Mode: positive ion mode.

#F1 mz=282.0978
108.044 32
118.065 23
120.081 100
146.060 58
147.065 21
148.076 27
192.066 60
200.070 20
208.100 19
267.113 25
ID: Best ion formula, uncertain: C13H16NO6+. (p = 0.59). RT 200 s.
Ranked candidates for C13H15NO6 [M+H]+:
CCOC(=O)CN1CC23C=CC(O2)C(C(=O)O)C3C1=O (0.12)
O=C(O)CC(O)C(=O)NC(Cc1ccccc1)C(=O)O (in silico) (0.05)
none of these (0.83)

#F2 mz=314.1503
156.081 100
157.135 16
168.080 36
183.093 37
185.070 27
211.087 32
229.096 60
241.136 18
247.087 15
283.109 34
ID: Precursor loses CH5N to 283.109. Ion C17H20N3O3+, likely [M+H]+ of C17H19N3O3; structure open. (p = 0.85). RT 201 s.
Ranked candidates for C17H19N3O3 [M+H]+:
CC1c2[nH]c3ccccc3c2CC2C(=O)N(CCO)CC(=O)N21 (0.24)
COCCN1C(=O)C2Cc3c([nH]c4ccccc34)C(C)N2C1=O (in silico) (0.07)
none of these (0.69)

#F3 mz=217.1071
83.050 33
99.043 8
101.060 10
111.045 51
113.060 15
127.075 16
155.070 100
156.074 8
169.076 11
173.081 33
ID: Tentatively Lactone G (AA-DEG), O=C1CCCCC(=O)OCCOCCO1 (C10H16O5, [M+H]+). (p = 0.61). RT 206 s.
Ranked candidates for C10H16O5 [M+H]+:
Lactone G (AA-DEG), O=C1CCCCC(=O)OCCOCCO1 (0.61)
none of these (0.39)

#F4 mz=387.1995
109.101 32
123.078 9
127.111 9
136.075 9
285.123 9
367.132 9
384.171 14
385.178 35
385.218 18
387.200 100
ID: By mass alone: 109.101 C8H13+. Formula: undetermined. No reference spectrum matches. RT 209 s.

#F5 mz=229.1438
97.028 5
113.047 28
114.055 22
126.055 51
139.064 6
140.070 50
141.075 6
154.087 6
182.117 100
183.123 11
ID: Best ion formula, uncertain: C12H21O4+. This spectrum alone may not be enough to confirm it. Some main peaks are unassigned, so the spectrum may be mixed. RT 209 s.

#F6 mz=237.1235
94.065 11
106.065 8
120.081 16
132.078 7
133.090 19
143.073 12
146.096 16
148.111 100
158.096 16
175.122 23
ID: Best ion formula, uncertain: C12H17N2O3+. This ion alone may not settle the call. (p = 0.65). RT 210 s.

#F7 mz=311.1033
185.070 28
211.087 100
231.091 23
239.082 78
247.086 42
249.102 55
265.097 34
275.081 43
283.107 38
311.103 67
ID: Reads as metal adduct ion. (p = 0.69). RT 211 s.

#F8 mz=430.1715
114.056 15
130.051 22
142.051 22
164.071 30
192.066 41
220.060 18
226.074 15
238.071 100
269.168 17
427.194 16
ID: Best ion formula, uncertain: C19H28NO10+. (p = 0.53). RT 212 s.

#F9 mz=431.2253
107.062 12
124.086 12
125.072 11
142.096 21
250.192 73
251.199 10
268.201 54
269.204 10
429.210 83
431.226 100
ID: By mass alone: 124.086 C6H10N3+. Formula: undetermined. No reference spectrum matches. RT 214 s.

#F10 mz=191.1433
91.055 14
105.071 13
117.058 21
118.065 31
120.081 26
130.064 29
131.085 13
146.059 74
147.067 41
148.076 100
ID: By mass alone: 131.085 C10H11+, 120.081 C8H10N+, 118.065 C8H8N+. Commonly read as 120.081 (phenylalanine immonium), though other structures fit. Formula: undetermined. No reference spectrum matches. RT 215 s.

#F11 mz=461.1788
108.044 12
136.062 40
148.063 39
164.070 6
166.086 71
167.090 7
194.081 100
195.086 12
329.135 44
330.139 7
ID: Precursor loses C5H8O4 to 329.135. Formula: undetermined. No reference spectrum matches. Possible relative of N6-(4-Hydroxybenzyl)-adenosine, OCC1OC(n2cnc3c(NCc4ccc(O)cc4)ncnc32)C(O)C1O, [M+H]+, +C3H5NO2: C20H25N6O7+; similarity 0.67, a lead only. RT 219 s.

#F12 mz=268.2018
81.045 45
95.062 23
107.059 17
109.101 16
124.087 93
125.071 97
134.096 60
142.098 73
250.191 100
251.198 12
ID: Precursor loses H2O to 250.191. Tentatively CCCCCCCC(=O)NC(CO)Cc1cnc[nH]1 (C14H25N3O2, [M+H]+). (p = 0.62). RT 223 s.
Ranked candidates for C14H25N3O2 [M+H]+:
CCCCCCCC(=O)NC(CO)Cc1cnc[nH]1 (0.62)
none of these (0.38)

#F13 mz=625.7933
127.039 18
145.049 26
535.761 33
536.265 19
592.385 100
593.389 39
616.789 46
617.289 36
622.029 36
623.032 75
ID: By mass alone: 127.039 C6H7O3+. Formula: undetermined. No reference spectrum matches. RT 225 s.

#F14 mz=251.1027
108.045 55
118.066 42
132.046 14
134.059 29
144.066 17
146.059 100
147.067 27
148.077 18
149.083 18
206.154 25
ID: By mass alone: 147.067 C7H7N4+, 144.066 C6H10NO3+, 108.045 C6H6NO+. Formula: undetermined. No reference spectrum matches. RT 226 s.

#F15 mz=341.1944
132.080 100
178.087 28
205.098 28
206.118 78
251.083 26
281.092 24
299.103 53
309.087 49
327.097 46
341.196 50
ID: By mass alone: 132.080 C9H10N+. Formula: undetermined. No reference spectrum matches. RT 238 s.

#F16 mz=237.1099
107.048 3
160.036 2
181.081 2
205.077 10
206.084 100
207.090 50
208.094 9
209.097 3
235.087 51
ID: Best ion formula, uncertain: C11H18NaO4+. This ion alone may not settle the call. Some main peaks are unassigned, so the spectrum may be mixed. RT 246 s.

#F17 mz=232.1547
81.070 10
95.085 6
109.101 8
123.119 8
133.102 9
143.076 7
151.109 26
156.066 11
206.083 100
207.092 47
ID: Best ion formula, uncertain: C11H22NO4+. Some main peaks are unassigned, so the spectrum may be mixed. RT 247 s.

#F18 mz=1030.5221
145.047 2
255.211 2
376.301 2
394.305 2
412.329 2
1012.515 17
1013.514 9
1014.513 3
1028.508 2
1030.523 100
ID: Best ion formula, uncertain: C50H80NO21+. This ion alone may not settle the call. (p = 0.59). RT 251 s.

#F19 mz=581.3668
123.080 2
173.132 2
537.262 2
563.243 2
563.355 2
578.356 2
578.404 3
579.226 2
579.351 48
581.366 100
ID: Best ion formula, uncertain: C40H45N4+. A better scan would help confirm this. RT 268 s.

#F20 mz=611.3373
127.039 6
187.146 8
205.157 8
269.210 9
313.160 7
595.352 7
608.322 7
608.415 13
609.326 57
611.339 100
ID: By mass alone: 127.039 C6H7O3+. Formula: undetermined. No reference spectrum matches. RT 275 s.

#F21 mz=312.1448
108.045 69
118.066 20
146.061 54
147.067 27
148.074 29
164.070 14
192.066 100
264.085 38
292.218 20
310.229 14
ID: Main product ions: 192.066 C10H10NO3+, 108.045 C6H6NO+. Best ion formula, uncertain: C15H22NO6+. (p = 0.79). RT 281 s.
Ranked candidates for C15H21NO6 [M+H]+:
COc1c(CO)c(OCC(O)C(C)(C)O)cc2c1CNC2=O (in silico) (0.05)
CCOC(=O)C1=C(C)NC(C)=C(C(=O)OCC)C1CC(=O)O (in silico) (0.04)
COCCOCCOCCn1c(O)c2c(c1O)C1C=CC2O1 (0.04)
none of these (0.87)

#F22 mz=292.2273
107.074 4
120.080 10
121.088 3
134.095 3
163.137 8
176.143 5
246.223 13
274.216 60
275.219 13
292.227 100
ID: Precursor loses H2O to 274.216. Best ion formula, uncertain: C18H30NO2+. This spectrum alone may not be enough to confirm it. (p = 0.71). RT 283 s.

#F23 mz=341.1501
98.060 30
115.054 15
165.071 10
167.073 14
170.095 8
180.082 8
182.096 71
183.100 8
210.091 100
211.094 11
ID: Assigned ions: 210.091 C14H12NO+, 182.096 C13H12N+, 170.095 C12H12N+, 115.054 C9H7+, 98.060 C5H8NO+. Ion C19H21N2O4+, likely [M+H]+ of C19H20N2O4; structure open. (p = 0.78). RT 288 s.

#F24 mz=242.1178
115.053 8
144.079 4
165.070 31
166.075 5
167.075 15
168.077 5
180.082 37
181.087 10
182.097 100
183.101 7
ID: Precursor loses C2H4O2 to 182.097. By mass alone: 165.070 C13H9+, 115.053 C9H7+. Formula: undetermined. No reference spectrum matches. RT 293 s.

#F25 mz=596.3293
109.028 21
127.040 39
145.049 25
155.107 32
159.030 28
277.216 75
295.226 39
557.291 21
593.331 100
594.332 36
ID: By mass alone: 155.107 C9H15O2+. Formula: undetermined. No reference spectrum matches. RT 294 s.

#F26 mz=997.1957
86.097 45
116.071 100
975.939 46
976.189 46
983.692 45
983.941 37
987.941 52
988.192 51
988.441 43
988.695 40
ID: By mass alone: 116.071 C5H10NO2+. Formula: undetermined. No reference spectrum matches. RT 312 s.

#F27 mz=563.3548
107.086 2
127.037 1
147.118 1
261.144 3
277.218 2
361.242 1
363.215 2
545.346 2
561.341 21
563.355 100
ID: Main product ions: 545.346 C30H50NaO7+, 107.086 C8H11+. Best ion formula, uncertain: C30H52NaO8+. RT 314 s.

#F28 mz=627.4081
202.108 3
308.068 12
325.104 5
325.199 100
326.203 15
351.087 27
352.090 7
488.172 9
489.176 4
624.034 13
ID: Best ion formula, uncertain: C32H60NaO10+. (p = 0.87). RT 322 s.

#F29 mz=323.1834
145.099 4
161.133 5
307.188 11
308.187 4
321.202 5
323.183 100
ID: Best ion formula, uncertain: C16H28NaO5+. RT 326 s.

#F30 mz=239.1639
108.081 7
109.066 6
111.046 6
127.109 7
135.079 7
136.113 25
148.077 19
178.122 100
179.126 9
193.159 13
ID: Precursor loses CH2O2 to 193.159. Formula: undetermined. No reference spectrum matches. RT 328 s.

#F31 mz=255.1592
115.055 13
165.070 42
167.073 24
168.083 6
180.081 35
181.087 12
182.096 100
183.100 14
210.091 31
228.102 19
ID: Best ion formula, uncertain: C14H23O4+. This spectrum alone may not be enough to confirm it. Some main peaks are unassigned, so the spectrum may be mixed. RT 329 s.

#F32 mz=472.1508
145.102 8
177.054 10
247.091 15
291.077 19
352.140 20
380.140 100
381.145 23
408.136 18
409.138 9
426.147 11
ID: Best ion formula, uncertain: C26H22N3O6+. (p = 0.59). RT 337 s.

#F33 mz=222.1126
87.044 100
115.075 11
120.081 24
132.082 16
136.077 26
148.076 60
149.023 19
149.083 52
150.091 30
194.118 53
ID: Precursor loses CO to 194.118. Main product ions: 148.076 C9H10NO+, 87.044 C4H7O2+. Ion C12H16NO3+, likely [M+H]+ of C12H15NO3; structure open. (p = 0.77). RT 339 s.

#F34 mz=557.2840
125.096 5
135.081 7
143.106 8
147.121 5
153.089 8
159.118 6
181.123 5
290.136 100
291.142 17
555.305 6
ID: By mass alone: 135.081 C9H11O+, 125.096 C8H13O+. Formula: undetermined. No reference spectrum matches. RT 340 s.

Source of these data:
Source given for the study: food metagenome
MS platform: maXis
Study design: Food and beverage samples (tea, coffee, tomato, meat, milk and yogurt) were profiled by untargeted LC-MS/MS as part of a FoodOmics class project. The design is mainly a survey of food types, with some time-course tomato samples.
Sample metadata: method: C18 reversed-phase UHPLC, maXis Impact, positive mode; material: tomato; extract: ethanol
Title: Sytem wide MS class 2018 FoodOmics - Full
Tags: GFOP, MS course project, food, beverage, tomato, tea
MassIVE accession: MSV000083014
